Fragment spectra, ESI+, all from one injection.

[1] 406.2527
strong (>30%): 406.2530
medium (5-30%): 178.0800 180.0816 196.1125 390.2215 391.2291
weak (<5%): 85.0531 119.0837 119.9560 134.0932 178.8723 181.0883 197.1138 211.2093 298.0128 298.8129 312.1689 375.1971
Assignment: Tentative composition C30H32N+. (p = 0.61). Retention time: 7.5 min.
Peaks: m/z 406.2530 C30H32N+ (precursor); m/z 391.2291 C29H29N+•; m/z 390.2215 C29H28N+ (CH4 lost); m/z 196.1125 C14H14N+; m/z 181.0883 C13H11N+•; m/z 180.0816 C13H10N+
Possible structures for C30H31N [M+H]+ (probability): 34% diAMS, CC(C)(c1ccccc1)c1ccc(Nc2ccc(C(C)(C)c3ccccc3)cc2)cc1; 3% Cc1ccc(N(c2ccccc2)c2cc(C)c(-c3c(C)cccc3C)c(C)c2)cc1C; 63% something else

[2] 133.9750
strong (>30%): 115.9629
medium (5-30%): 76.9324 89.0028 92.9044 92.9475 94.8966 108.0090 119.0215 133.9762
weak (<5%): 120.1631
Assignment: Reads as inorganic or metal-containing ion. (p = 0.80). Retention time: 7.6 min.

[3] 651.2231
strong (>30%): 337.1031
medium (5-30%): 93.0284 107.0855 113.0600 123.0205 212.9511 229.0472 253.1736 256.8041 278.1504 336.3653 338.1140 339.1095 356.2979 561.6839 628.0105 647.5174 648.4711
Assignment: The ion is C36H36NaO10+. This scan alone may not settle the call. (p = 0.94). Retention time: 7.2 min.
Peaks: m/z 339.1095 C16H19O8+; m/z 229.0472 C11H10NaO4+; m/z 113.0600 C6H9O2+; m/z 107.0855 C8H11+

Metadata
Mass spectrometer: maXis
Study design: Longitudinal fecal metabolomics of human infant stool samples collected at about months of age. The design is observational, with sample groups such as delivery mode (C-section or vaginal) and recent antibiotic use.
Sample: run type: blank
Dataset: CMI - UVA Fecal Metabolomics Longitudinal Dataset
